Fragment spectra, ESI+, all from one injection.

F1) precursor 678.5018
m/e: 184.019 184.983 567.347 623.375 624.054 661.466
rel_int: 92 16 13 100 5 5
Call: Tentative composition C36H73NO8P+. A better scan would help confirm this. Much of the strong signal is not assigned to this ion. RT = 33.0 min

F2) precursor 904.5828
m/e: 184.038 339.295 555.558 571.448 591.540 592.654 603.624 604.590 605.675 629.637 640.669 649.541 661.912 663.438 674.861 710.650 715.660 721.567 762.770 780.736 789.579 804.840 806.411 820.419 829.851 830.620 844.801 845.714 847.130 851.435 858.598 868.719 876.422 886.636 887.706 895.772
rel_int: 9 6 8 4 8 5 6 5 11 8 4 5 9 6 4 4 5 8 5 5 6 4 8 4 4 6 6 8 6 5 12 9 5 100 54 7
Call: Tentative composition C47H87NO13P+. A better scan would help confirm this. Much of the strong signal is not assigned to this ion. RT = 33.0 min

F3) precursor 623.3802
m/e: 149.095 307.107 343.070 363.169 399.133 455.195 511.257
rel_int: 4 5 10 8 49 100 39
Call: Formula candidates: C40H51N2O4+ (100% of fragment height). RT = 33.0 min

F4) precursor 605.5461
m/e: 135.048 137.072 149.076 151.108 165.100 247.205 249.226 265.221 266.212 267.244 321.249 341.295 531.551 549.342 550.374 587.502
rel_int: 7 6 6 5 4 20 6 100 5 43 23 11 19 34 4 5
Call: Ion formula C39H73O4+; adduct and structure open. A better scan would help confirm this. RT = 33.3 min

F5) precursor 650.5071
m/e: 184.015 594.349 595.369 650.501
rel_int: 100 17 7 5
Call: Reads as inorganic or metal-containing ion. A better scan would help confirm this. RT = 33.4 min

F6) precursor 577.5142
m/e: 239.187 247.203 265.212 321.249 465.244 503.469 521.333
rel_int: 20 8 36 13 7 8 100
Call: Ion formula C37H69O4+; adduct and structure open. A better scan would help confirm this. Much of the strong signal is not assigned to this ion. RT = 33.5 min

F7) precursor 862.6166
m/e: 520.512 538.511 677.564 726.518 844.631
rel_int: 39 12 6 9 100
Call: Tentative composition C46H88NO13+. A better scan would help confirm this. Much of the strong signal is not assigned to this ion. RT = 33.5 min

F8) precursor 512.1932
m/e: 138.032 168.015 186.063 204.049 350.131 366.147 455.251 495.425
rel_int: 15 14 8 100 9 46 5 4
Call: Tentatively globo-H, CC(=O)NC1C(O)OC(CO)C(O)C1OC1OC(CO)C(O)C(O)C1OC1OC(C)C(O)C(O)C1O or a related isomer (C20H35NO15, [M+H-H2O]+). A better scan would help confirm this. RT = 33.5 min.
Peak formulas, by exact mass: 204.049: C7H10NO6+
Candidates for C20H35NO15 [M+H-H2O]+, with the chance of each: 28% globo-H, CC(=O)NC1C(O)OC(CO)C(O)C1OC1OC(CO)C(O)C(O)C1OC1OC(C)C(O)C(O)C1O | 7% Glycan Le-X Trisaccharide, CC(=O)NC1C(O)OC(CO)C(OC2OC(CO)C(O)C(O)C2O)C1OC1OC(C)C(O)C(O)C1O | 5% Glycan Le-A Trisaccharide, CC(=O)NC1C(O)OC(CO)C(OC2OC(C)C(O)C(O)C2O)C1OC1OC(CO)C(O)C(O)C1O | 60% none of these

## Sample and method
Sample origin: Homo sapiens
MS platform: LTQ Orbitrap Velos
Preparation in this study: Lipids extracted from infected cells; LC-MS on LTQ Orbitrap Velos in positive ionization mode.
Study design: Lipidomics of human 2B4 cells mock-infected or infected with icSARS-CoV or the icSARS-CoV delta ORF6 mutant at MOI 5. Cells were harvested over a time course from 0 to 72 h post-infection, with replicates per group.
Material: cells
Method: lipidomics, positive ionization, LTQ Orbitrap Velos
Time: 12 h post-infection
Treatment: icSARS-CoV delta ORF6 mutant infection
Dose: MOI 5
Strain: 2B4
Project: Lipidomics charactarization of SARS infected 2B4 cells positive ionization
Tags: proteomics
